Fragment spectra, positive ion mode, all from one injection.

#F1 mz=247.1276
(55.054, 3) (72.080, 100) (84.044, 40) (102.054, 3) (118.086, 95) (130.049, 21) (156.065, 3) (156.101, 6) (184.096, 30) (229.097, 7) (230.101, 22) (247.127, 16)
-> Losses from the precursor: NH3 to 230.101, C5H7NO3 to 118.086. Main product ions: 118.086 C5H12NO2+, 84.044 C4H6NO+, 72.080 C4H10N+. [M+H]+ of C10H18N2O5, probably gamma-glutamylvaline, CC(C)C(NC(=O)CCC(N)C(=O)O)C(=O)O. Likely class: Carboxylic acids and derivatives. Observed at 1.4 min.
Candidates for C10H18N2O5 [M+H]+, with the chance of each: gamma-glutamylvaline, CC(C)C(NC(=O)CCC(N)C(=O)O)C(=O)O 0.70 | 2-amino-5-[[(1S)-1-carboxybutyl]amino]-5-oxopentanoic acid, CCCC(NC(=O)CCC(N)C(=O)O)C(=O)O 0.04 | not listed 0.26

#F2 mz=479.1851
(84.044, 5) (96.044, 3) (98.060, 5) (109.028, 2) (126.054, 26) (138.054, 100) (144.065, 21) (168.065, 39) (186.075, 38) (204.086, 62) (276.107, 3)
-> [M+H-H2O]+ of C19H32N2O13; probably (NAG)(NAM)-None, CC(=O)NC1C(OC2C(CO)OC(O)C(NC(C)=O)C2OC(C)C(=O)O)OC(CO)C(O)C1O or a near isomer. Likely class: Organooxygen compounds. Observed at 1.4 min.
Candidates, with the chance of each: (NAG)(NAM)-None, CC(=O)NC1C(OC2C(CO)OC(O)C(NC(C)=O)C2OC(C)C(=O)O)OC(CO)C(O)C1O as [M+H-H2O]+ 0.48 | (NAG)(anNAM)-None, CC(=O)NC1C(OC2C3COC(O3)C(NC(C)=O)C2OC(C)C(=O)O)OC(CO)C(O)C1O as [M+H]+ 0.07 | beta-MurNAc-(1->4)-GlcpNAc, CC(=O)NC1C(O)OC(CO)C(OC2OC(CO)C(O)C(OC(C)C(=O)O)C2NC(C)=O)C1O as [M+H-H2O]+ 0.07 | CC(=O)NC1C(OC(=O)C(C)OC2C(O)C(CO)OC(O)C2NC(C)=O)OC(CO)C(O)C1O as [M+H-H2O]+ 0.03 | not listed 0.35

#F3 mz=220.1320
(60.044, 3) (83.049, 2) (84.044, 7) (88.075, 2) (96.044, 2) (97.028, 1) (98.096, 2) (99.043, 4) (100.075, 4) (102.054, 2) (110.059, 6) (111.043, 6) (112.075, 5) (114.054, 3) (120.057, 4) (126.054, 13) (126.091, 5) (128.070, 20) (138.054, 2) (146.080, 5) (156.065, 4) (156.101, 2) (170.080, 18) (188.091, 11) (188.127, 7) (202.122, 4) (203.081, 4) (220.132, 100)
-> Losses from the precursor: H2O to 202.122. Main product ions: 128.070 C6H10NO2+, 126.054 C6H8NO2+, 112.075 C6H10NO+, 111.043 C6H7O2+, 110.059 C6H8NO+, 84.044 C4H6NO+. C13H18NO2+; most likely C13H17NO2 as [M+H]+. No structure assigned. Observed at 1.5 min.

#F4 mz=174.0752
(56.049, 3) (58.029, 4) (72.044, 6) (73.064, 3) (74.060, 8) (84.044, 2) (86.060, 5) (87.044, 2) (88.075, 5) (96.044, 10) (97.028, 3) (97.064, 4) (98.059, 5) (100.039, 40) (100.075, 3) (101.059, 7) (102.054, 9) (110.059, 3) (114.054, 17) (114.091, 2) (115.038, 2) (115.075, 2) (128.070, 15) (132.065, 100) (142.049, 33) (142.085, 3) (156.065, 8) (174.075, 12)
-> Losses from the precursor: CH4O to 142.049, C2H2O to 132.065, CH2O2 to 128.070, C2H4O2 to 114.054. Main product ions: 142.049 C6H8NO3+, 132.065 C5H10NO3+, 100.039 C4H6NO2+. C7H12NO4+; most likely C7H11NO4 as [M+H]+. No structure assigned. Observed at 1.5 min.

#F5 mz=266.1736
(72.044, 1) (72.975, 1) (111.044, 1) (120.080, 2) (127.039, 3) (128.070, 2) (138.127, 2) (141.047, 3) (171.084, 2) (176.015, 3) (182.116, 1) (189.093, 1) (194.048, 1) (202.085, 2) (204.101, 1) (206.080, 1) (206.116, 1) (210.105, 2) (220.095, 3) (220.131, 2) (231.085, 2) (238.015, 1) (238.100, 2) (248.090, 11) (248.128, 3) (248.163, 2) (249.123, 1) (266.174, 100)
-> Losses from the precursor: H2O to 248.163. Fragment formulas: 248.163 C15H22NO2+, 138.127 C9H16N+, 127.039 C6H7O3+. Ion formula probably C15H24NO3+. Observed at 1.6 min.

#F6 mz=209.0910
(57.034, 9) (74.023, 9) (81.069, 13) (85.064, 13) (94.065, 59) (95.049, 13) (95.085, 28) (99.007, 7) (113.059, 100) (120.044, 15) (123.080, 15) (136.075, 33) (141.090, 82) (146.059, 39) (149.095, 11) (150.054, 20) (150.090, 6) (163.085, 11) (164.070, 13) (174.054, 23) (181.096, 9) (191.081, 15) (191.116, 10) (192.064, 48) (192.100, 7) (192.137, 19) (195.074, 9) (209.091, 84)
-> Losses from the precursor: NH3 to 192.064, H2O to 191.081, H2O + NH3 to 174.054, CH3NO to 164.070. Assigned ions: 141.090 C8H13O2+, 113.059 C6H9O2+. [M+H]+ of C10H12N2O3; probably Kynurenine, Nc1ccccc1C(=O)CC(N)C(=O)O or a near isomer. Observed at 1.6 min.
Candidates for C10H12N2O3 [M+H]+, with the chance of each: Kynurenine, Nc1ccccc1C(=O)CC(N)C(=O)O 0.18 | not listed 0.82

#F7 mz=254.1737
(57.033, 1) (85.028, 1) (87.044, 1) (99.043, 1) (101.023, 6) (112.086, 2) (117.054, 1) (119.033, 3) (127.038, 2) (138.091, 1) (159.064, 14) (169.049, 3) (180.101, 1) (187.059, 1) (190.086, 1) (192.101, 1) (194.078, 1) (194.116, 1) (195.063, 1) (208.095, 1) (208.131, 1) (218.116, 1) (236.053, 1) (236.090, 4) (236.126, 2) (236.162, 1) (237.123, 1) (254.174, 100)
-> Losses from the precursor: H2O to 236.162. Assigned ions: 194.116 C11H16NO2+, 127.038 C6H7O3+, 101.023 C4H5O3+. Ion formula probably C14H24NO3+. Observed at 1.6 min.

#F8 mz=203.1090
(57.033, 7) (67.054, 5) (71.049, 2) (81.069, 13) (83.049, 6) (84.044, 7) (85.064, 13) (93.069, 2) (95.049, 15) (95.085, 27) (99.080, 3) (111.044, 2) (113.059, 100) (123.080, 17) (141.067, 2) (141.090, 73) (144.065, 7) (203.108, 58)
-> Peaks explained: 141.090 C8H13O2+, 123.080 C8H11O+, 113.059 C6H9O2+, 95.085 C7H11+. C10H19O2S+; most likely C10H19O2S as [M]+. No structure assigned. Observed at 1.6 min.

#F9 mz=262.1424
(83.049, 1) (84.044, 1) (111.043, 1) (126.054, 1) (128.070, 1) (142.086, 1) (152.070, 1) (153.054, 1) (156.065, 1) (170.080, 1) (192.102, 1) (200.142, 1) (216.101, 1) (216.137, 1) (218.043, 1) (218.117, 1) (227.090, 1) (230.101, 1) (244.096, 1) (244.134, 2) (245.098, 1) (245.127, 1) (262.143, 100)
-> Losses from the precursor: CH2O2 to 216.137, C2H6O to 216.101. Peaks explained: 218.117 C13H16NO2+, 216.137 C14H18NO+, 216.101 C13H14NO2+, 192.102 C11H14NO2+, 170.080 C8H12NO3+, 126.054 C6H8NO2+. Ion formula probably C15H20NO3+. Observed at 1.7 min.
Candidates for C15H19NO3 [M+H]+, with the chance of each: CCN(CC)c1ccc2c(C)c(CO)c(=O)oc2c1 0.10 | CC(C)=CC(=O)CC1=CC(=O)C2(C)C3OC3C(C)N12 0.06 | not listed 0.84

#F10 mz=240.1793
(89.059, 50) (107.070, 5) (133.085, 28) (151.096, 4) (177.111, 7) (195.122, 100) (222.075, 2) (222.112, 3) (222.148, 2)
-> Losses from the precursor: C2H7N to 195.122. Peaks explained: 195.122 C8H19O5+, 89.059 C4H9O2+. [M+NH4]+ of C10H22O5, probably 3,6,9,12-Tetraoxatetradecan-1-ol, CCOCCOCCOCCOCCO. Likely class: Organooxygen compounds. Observed at 1.7 min.
Candidates for C10H22O5 [M+NH4]+, with the chance of each: 3,6,9,12-Tetraoxatetradecan-1-ol, CCOCCOCCOCCOCCO 0.73 | not listed 0.27

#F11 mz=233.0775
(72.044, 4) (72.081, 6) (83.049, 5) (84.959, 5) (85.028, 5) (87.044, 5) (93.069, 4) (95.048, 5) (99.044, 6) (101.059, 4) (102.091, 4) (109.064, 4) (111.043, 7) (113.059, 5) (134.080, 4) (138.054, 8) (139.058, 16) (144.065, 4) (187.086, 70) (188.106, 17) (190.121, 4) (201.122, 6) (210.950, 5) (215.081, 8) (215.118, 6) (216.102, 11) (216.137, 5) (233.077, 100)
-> Ion formula probably C6H18O7P+. This ion alone may not settle the call. Observed at 1.7 min.

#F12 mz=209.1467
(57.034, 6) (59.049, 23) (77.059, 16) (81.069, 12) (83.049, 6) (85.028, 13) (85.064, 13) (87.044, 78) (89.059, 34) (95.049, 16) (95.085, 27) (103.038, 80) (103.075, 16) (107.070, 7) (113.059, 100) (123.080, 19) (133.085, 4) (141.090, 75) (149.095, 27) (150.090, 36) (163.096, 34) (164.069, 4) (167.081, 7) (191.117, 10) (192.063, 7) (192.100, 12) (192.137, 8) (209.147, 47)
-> No confident formula. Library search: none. Observed at 1.7 min.

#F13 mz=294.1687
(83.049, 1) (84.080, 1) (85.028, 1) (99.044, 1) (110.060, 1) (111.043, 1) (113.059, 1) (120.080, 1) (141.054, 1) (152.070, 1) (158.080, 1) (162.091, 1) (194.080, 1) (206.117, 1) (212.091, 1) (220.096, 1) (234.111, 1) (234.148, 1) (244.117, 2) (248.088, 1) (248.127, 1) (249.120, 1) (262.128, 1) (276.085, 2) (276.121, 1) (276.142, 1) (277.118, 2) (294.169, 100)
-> Losses from the precursor: C2H6O to 248.127, C2H4O2 to 234.148. Composition C16H24NO4+; not identified further. A better scan would help confirm this. Observed at 1.7 min.

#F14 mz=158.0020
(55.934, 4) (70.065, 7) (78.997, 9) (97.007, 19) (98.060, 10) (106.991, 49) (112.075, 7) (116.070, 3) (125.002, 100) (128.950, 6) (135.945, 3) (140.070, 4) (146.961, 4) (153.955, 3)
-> No confident formula. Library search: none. Observed at 1.7 min.

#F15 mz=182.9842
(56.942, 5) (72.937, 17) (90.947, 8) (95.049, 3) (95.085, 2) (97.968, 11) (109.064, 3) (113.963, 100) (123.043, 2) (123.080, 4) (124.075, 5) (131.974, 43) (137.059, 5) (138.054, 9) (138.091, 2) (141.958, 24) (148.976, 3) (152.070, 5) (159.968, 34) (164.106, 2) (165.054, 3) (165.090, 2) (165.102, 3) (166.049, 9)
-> Likely inorganic or metal-containing ion. Observed at 1.8 min.

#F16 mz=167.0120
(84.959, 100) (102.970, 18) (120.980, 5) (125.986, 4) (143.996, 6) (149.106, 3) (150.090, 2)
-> Likely inorganic or metal-containing ion. Observed at 1.8 min.

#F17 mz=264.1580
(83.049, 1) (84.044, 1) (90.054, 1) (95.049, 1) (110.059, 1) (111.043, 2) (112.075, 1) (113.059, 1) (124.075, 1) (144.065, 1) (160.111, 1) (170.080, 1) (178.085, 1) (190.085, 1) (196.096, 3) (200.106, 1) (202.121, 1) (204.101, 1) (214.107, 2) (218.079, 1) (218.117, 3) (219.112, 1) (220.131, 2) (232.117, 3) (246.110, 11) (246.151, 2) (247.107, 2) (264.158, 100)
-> Losses from the precursor: C2H6O to 218.117, C5H8 to 196.096. Peaks explained: 218.117 C13H16NO2+, 196.096 C10H14NO3+, 111.043 C6H7O2+. Ion formula probably C15H22NO3+. Observed at 1.8 min.

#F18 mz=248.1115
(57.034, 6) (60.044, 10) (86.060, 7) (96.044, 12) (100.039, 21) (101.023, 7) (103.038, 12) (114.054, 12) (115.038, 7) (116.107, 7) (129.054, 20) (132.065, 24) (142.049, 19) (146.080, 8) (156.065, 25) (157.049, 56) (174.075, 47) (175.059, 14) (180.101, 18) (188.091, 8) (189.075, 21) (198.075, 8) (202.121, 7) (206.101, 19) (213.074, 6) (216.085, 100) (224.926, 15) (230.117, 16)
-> Losses from the precursor: CH4O to 216.085, C2H2O to 206.101, C3H9NO2 to 157.049. Peaks explained: 216.085 C9H14NO5+, 174.075 C7H12NO4+, 157.049 C7H9O4+, 156.065 C7H10NO3+, 132.065 C5H10NO3+, 100.039 C4H6NO2+. C10H18NO6+; most likely C10H17NO6 as [M+H]+. No structure assigned. Observed at 1.8 min.

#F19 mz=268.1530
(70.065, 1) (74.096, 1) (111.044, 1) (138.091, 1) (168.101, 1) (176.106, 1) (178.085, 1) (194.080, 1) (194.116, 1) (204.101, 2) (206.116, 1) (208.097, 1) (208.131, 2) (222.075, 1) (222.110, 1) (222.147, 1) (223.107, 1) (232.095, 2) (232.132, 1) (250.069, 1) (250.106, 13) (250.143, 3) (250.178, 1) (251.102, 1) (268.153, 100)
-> Losses from the precursor: H2O to 250.143, C2H4O2 to 208.131. Fragments: 250.143 C14H20NO3+, 222.147 C13H20NO2+, 208.131 C12H18NO2+, 204.101 C12H14NO2+. Composition C14H22NO4+; not identified further. Observed at 1.8 min.

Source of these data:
Source given for the study: environmental samples
Study design: Interlaboratory comparison of LC-MS/MS analysis of marine dissolved organic matter (PPL solid-phase extracted) and algae extracts. Several labs analysed the same sample set: seawater DOM (M), algae extract (A) and algae-DOM mixtures (A5M, A15M, A45M).
Material: algae extract 45% in marine DOM
Method: laboratory 30
Extract: PPL solid-phase extraction
Dataset: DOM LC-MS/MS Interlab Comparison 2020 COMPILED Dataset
